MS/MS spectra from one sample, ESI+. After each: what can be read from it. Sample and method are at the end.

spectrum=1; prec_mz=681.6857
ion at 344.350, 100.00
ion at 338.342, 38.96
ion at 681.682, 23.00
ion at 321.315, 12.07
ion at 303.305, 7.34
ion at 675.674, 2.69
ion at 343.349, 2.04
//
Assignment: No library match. Formula candidates: C43H89N2O3+ 0.73. Top candidate: [M+H]+ of C43H88N2O3. Under C43H89N2O3+: main product ions: 344.350 C21H46NO2+, 338.342 C22H44NO+, 321.315 C22H41O+, 303.305 C22H39+. Elutes at 4.6 min.

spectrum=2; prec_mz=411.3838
ion at 411.384, 100.00 C26H51O3+ precursor
ion at 109.101, 45.46 C8H13+
ion at 393.372, 22.03 C26H49O2+ loss of H2O
ion at 127.111, 10.12 C8H15O+
ion at 267.270, 9.08 C18H35O+
ion at 338.345, 8.40
ion at 67.056, 6.35
ion at 74.096, 5.11
ion at 57.072, 4.60
ion at 394.285, 4.23
ion at 150.027, 3.73
ion at 149.026, 3.34
ion at 88.112, 3.14
ion at 281.173, 2.30
ion at 152.032, 2.25
ion at 324.186, 2.19
ion at 241.117, 2.13
ion at 71.088, 1.92
ion at 169.046, 1.78
ion at 151.027, 1.68
ion at 81.072, 1.44
ion at 137.131, 1.25
ion at 55.054, 1.24
ion at 366.337, 1.17
ion at 321.315, 1.09
ion at 74.061, 1.05
ion at 285.278, 1.03
ion at 123.115, 1.01
//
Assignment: Tentative composition C26H51O3+. This ion alone may not settle the call. Estimated probability 0.70. Elutes at 4.6 min.

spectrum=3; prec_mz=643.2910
ion at 643.293, 100.00 C33H50NaO7P2+ precursor
ion at 417.158, 42.99
ion at 626.413, 20.86
ion at 119.086, 3.86 C9H11+
ion at 361.095, 3.37
ion at 229.002, 2.95
ion at 335.177, 1.77
ion at 223.052, 1.72
ion at 147.117, 1.72
ion at 279.112, 1.49
ion at 506.355, 1.33
ion at 120.090, 1.18
ion at 215.143, 1.17
ion at 492.345, 0.95
ion at 625.412, 0.92
ion at 271.204, 0.89
ion at 305.034, 0.80
ion at 608.392, 0.57
ion at 641.236, 0.54
ion at 385.295, 0.54
ion at 488.344, 0.51
//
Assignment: C33H50NaO7P2+; most likely C33H50O7P2 as [M+Na]+. No structure assigned. This ion alone may not settle the call. Estimated probability 0.85. Elutes at 4.6 min.

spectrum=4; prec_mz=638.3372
ion at 621.309, 100.00 C33H51O7P2+ loss of NH3
ion at 565.246, 69.29 C29H43O7P2+ loss of C4H11N
ion at 509.184, 56.93 C25H35O7P2+
ion at 335.177, 23.45
ion at 453.122, 22.34 C21H27O7P2+
ion at 279.114, 15.71
ion at 271.206, 15.49 C19H27O+
ion at 622.362, 14.56
ion at 638.335, 14.14 C33H54NO7P2+ precursor
ion at 622.934, 12.96
ion at 623.129, 11.80
ion at 223.052, 10.83
ion at 623.318, 9.70
ion at 623.525, 7.21
ion at 215.143, 6.82 C15H19O+
ion at 397.061, 6.70 C17H19O7P2+
ion at 622.768, 6.66
ion at 619.326, 5.91
ion at 433.155, 4.90 C19H31O7P2+
ion at 622.730, 4.29
ion at 622.573, 3.38
ion at 297.125, 3.37
ion at 243.174, 3.16
ion at 241.195, 3.08
ion at 241.063, 2.84
ion at 213.163, 2.58
ion at 159.080, 1.99
ion at 377.092, 1.62
//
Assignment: Tentative composition C33H54NO7P2+. Estimated probability 0.59. Elutes at 4.7 min.
Possible structures for C33H50O7P2 [M+NH4]+ (probability): CC(C)(C)c1ccc(OP2OCC3(CO2)COP(=O)(Oc2ccc(C(C)(C)C)cc2C(C)(C)C)OC3)c(C(C)(C)C)c1: 0.39 | other: 0.61

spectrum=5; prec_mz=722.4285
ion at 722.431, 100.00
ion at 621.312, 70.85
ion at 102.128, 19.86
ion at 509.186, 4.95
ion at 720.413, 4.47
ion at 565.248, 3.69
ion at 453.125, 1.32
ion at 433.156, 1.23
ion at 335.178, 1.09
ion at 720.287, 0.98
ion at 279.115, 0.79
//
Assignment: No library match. Formula candidates: C42H60NO9+ 0.10. Low-mass fragments fit 102.128 C6H16N+. Elutes at 4.8 min.

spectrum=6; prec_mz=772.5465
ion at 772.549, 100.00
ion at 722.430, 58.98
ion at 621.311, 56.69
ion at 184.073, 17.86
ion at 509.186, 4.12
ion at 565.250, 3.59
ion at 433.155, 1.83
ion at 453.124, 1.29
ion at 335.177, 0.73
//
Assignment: Tentative composition C42H79NO9P+. This scan alone may not settle the call. Elutes at 4.8 min.

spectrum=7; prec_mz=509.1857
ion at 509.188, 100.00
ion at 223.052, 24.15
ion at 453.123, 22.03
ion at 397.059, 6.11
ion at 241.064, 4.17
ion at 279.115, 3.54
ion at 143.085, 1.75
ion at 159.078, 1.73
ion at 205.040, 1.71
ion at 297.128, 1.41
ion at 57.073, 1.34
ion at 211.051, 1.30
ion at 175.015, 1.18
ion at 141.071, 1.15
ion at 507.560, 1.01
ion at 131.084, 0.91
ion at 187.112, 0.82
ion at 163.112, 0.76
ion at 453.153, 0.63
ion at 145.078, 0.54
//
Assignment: Reads as metal adduct ion. Estimated probability 0.66. Elutes at 4.8 min.

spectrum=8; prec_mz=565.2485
ion at 565.248, 100.00 C29H43O7P2+ precursor
ion at 509.185, 76.32 C25H35O7P2+ loss of C4H8
ion at 453.123, 18.85 C21H27O7P2+
ion at 223.051, 17.53
ion at 279.114, 10.16
ion at 335.177, 5.55
ion at 397.059, 4.95 C17H19O7P2+
ion at 271.206, 4.47 C19H27O+
ion at 215.142, 3.36 C15H19O+
ion at 241.061, 2.87
ion at 297.125, 2.54
ion at 159.080, 1.58
ion at 507.565, 1.03
ion at 243.174, 0.99
ion at 205.042, 0.94
ion at 143.087, 0.81
//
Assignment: Tentative composition C29H43O7P2+. Estimated probability 0.58. Elutes at 4.8 min.

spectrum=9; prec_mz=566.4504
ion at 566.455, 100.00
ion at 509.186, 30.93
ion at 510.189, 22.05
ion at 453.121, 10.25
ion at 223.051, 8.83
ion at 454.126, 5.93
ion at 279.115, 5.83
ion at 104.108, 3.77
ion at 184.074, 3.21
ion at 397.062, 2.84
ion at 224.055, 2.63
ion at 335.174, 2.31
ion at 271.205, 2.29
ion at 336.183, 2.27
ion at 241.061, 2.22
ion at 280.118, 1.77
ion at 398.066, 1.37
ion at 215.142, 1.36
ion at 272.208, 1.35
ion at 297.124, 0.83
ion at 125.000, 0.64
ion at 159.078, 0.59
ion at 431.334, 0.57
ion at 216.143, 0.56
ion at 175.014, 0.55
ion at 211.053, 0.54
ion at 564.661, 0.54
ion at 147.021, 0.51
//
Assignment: Tentative composition C30H65NO6P+. Elutes at 4.8 min.

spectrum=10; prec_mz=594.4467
ion at 594.451, 100.00 C31H65NO7P+ precursor
ion at 566.457, 22.71 C30H65NO6P+ loss of CO
ion at 184.073, 14.36 C5H15NO4P+
ion at 566.251, 8.77
ion at 510.189, 6.52
ion at 397.384, 5.62 C29H49+
ion at 576.438, 5.00 C31H63NO6P+ loss of H2O
ion at 509.188, 2.64
ion at 104.108, 1.72 C5H14NO+
ion at 454.124, 1.63
ion at 565.255, 1.19
ion at 223.052, 1.10 C11H12O3P+
ion at 453.117, 0.77
ion at 565.239, 0.69
ion at 411.389, 0.61
ion at 258.112, 0.56
ion at 279.113, 0.51
ion at 592.578, 0.51
//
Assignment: A weak lead: PC O-23:0, C31H64NO7P, [M+H]+. This scan alone may not settle the call. Estimated probability 0.69. Elutes at 4.8 min.

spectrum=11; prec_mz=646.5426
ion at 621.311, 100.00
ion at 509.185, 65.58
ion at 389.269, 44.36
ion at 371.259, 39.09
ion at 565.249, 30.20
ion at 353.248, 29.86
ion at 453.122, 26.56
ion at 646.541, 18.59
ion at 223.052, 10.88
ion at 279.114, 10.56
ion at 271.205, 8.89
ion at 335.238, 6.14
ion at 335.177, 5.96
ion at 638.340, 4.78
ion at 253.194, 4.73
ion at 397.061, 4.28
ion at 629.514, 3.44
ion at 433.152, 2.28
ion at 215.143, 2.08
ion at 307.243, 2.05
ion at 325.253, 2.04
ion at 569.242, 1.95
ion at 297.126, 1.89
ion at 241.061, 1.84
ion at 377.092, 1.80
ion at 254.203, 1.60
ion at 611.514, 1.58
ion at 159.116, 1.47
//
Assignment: C40H72NO5+; most likely C40H68O5 as [M+NH4]+. No structure assigned. Some main peaks are unassigned, so the spectrum may be mixed. Elutes at 4.9 min.

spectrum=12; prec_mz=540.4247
ion at 540.426, 100.00 C31H58NO6+ precursor
ion at 463.378, 39.40 C29H51O4+ loss of C2H7NO2
ion at 445.368, 19.14 C29H49O3+ loss of C2H9NO3
ion at 480.404, 14.10 C29H54NO4+ loss of C2H4O2
ion at 403.356, 12.35 C27H47O2+
ion at 385.348, 4.90
ion at 402.339, 4.09
ion at 417.370, 3.73 C28H49O2+
ion at 427.357, 2.98 C29H47O2+
ion at 337.346, 2.97 C23H45O+
ion at 327.202, 2.35
ion at 419.355, 2.30
ion at 417.409, 1.72 C29H53O+
ion at 319.333, 1.70
ion at 399.364, 1.69 C28H47O+
ion at 167.070, 1.68 C9H11O3+
ion at 495.372, 1.64 C29H51O6+ loss of C2H7N
ion at 505.370, 1.58
ion at 408.993, 1.56
ion at 409.342, 1.56
ion at 207.138, 1.52
ion at 219.178, 1.46
ion at 407.352, 1.28
ion at 125.061, 1.22
ion at 365.353, 1.21
ion at 480.298, 1.16
ion at 361.318, 1.07
ion at 193.122, 0.98
//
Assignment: Tentative composition C31H58NO6+. Estimated probability 0.53. Elutes at 5.0 min.

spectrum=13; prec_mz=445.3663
ion at 445.368, 100.00 C29H49O3+ precursor
ion at 436.343, 16.85
ion at 391.284, 14.70
ion at 139.074, 12.01 C8H11O2+
ion at 417.375, 11.12 C28H49O2+ loss of CO
ion at 427.357, 9.94 C29H47O2+ loss of H2O
ion at 289.289, 7.03 C21H37+
ion at 149.023, 6.87 C8H5O3+
ion at 307.300, 6.82 C21H39O+
ion at 385.346, 5.99 C27H45O+ loss of C2H4O2
ion at 403.356, 5.93 C27H47O2+ loss of C2H2O
ion at 165.091, 4.13 C10H13O2+
ion at 137.059, 3.99 C8H9O2+
ion at 399.363, 3.42 C28H47O+ loss of CH2O2
ion at 151.074, 3.13
ion at 177.089, 2.70
ion at 193.086, 2.62 C11H13O3+
ion at 279.158, 2.60
ion at 163.147, 2.47 C12H19+
ion at 165.054, 2.15 C9H9O3+
ion at 277.214, 1.99 C18H29O2+
ion at 419.311, 1.83
ion at 392.291, 1.80
ion at 319.264, 1.75 C21H35O2+
ion at 167.034, 1.73
ion at 135.115, 1.67
ion at 217.119, 1.63
ion at 149.132, 1.55 C11H17+
//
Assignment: The ion is C29H49O3+. This scan alone may not settle the call. Estimated probability 0.96. Elutes at 5.0 min.

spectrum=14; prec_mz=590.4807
ion at 590.480, 100.00 C33H68NO5S+ precursor
ion at 352.249, 63.09 C17H38NO4S+
ion at 445.370, 34.55 C26H53O3S+
ion at 363.173, 25.46
ion at 334.240, 24.62 C17H36NO3S+
ion at 572.472, 23.45 C33H66NO4S+ loss of H2O
ion at 492.403, 17.69
ion at 475.300, 17.15
ion at 419.226, 16.10
ion at 307.106, 13.22
ion at 200.237, 12.66 C13H30N+
ion at 348.261, 9.65
ion at 492.321, 5.98
ion at 251.048, 5.12
ion at 535.366, 4.99
ion at 247.203, 4.74
ion at 366.262, 4.74
ion at 352.288, 4.45
ion at 367.327, 4.13
ion at 573.462, 4.13
ion at 530.123, 3.97
ion at 385.378, 3.38
ion at 366.292, 3.30
ion at 573.430, 3.10
ion at 548.131, 3.03
ion at 492.443, 2.87 C31H58NO3+ loss of C2H10O2S
ion at 334.262, 2.76 C17H36NO5+
ion at 252.268, 2.74 C17H34N+
//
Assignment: Tentative composition C33H68NO5S+. Estimated probability 0.58. Elutes at 5.0 min.
Possible structures for C33H67NO5S [M+H]+ (probability): 2-(hexadecanoylamino)-3-hydroxyheptadecane-1-sulfonic acid, CCCCCCCCCCCCCCCC(=O)NC(CS(=O)(=O)O)C(O)CCCCCCCCCCCCCC: 0.32 | 3-hydroxy-2-(pentadecanoylamino)octadecane-1-sulfonic acid, CCCCCCCCCCCCCCCC(O)C(CS(=O)(=O)O)NC(=O)CCCCCCCCCCCCCC: 0.05 | other: 0.63

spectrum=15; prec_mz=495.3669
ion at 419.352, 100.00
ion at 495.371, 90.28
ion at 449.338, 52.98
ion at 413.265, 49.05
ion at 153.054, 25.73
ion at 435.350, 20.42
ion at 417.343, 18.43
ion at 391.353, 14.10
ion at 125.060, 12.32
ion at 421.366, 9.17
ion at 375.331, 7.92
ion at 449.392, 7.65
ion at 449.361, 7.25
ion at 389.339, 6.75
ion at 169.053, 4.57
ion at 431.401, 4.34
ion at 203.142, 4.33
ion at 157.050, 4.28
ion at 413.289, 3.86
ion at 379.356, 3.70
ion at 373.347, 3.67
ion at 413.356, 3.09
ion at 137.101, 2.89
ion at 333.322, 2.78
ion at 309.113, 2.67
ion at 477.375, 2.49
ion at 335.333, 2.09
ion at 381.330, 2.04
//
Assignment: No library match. No formula scored well. Elutes at 5.0 min.

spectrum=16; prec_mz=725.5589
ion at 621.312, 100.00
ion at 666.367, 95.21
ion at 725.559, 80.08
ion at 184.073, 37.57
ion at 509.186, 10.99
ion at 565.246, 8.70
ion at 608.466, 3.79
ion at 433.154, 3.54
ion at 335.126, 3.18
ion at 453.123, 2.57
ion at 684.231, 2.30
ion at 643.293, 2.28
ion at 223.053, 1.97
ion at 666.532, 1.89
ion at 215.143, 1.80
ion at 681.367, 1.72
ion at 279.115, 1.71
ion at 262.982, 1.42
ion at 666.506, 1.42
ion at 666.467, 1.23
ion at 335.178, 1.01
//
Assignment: Tentative composition C41H78N2O6P+. Some main peaks are unassigned, so the spectrum may be mixed. Elutes at 5.1 min.

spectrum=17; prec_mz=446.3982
ion at 428.389, 100.00 C29H50NO+ loss of H2O
ion at 446.398, 43.87 C29H52NO2+ precursor
ion at 413.266, 22.16
ion at 425.340, 21.33
ion at 139.073, 10.17
ion at 164.105, 6.85
ion at 308.302, 6.66
ion at 413.372, 5.48
ion at 140.076, 5.21
ion at 307.301, 4.53 C21H39O+
ion at 290.292, 4.11
ion at 135.117, 3.96
ion at 203.129, 3.76
ion at 419.338, 3.28
ion at 354.374, 2.95
ion at 418.377, 2.49
ion at 411.364, 2.47
ion at 165.089, 2.43
ion at 203.105, 2.39
ion at 202.124, 2.23
ion at 163.146, 2.22
ion at 149.133, 2.19
ion at 193.086, 2.18
ion at 151.077, 2.03
ion at 136.114, 1.83
ion at 166.104, 1.79
ion at 425.300, 1.79
ion at 419.360, 1.78
//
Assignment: Tentative composition C29H52NO2+. This scan alone may not settle the call. Estimated probability 0.90. Elutes at 5.1 min.

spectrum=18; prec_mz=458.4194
ion at 458.420, 100.00 C27H56NO4+ precursor
ion at 428.390, 46.39
ion at 446.373, 19.76
ion at 446.398, 12.40
ion at 174.147, 11.91
ion at 325.311, 11.91 C21H41O2+
ion at 425.341, 6.07
ion at 413.267, 5.38
ion at 156.139, 3.67 C9H18NO+
ion at 203.130, 3.23
ion at 418.376, 2.89
ion at 413.362, 1.99 C25H49O4+ loss of C2H7N
ion at 308.300, 1.99
ion at 164.108, 1.88 C10H14NO+
ion at 405.319, 1.13
ion at 428.419, 1.03
ion at 446.238, 0.98
ion at 307.301, 0.98
ion at 139.079, 0.93
ion at 176.110, 0.93
ion at 441.389, 0.88
ion at 440.400, 0.88
ion at 433.028, 0.78
ion at 164.127, 0.72
ion at 222.130, 0.69
ion at 149.131, 0.63
ion at 171.113, 0.61
ion at 427.033, 0.58
//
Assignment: The ion is C27H56NO4+. Likely class: Fatty Acyls. This scan alone may not settle the call. Estimated probability 0.95. Elutes at 5.1 min.

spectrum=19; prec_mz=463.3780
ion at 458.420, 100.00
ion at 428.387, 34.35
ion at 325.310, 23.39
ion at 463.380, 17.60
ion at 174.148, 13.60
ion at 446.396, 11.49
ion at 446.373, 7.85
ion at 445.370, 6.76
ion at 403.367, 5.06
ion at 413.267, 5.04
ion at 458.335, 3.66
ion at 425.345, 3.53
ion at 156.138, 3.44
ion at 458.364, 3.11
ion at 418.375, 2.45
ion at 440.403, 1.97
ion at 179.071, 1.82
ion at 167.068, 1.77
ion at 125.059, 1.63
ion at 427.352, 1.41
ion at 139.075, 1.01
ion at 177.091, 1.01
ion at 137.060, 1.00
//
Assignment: The ion is C29H51O4+. This scan alone may not settle the call. Some main peaks are unassigned, so the spectrum may be mixed. Elutes at 5.1 min.

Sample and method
Organism: Mus musculus
Time: 10 months
Treatment: maternal Mediterranean high-fat diet, no BPA
Material: plasma
Title: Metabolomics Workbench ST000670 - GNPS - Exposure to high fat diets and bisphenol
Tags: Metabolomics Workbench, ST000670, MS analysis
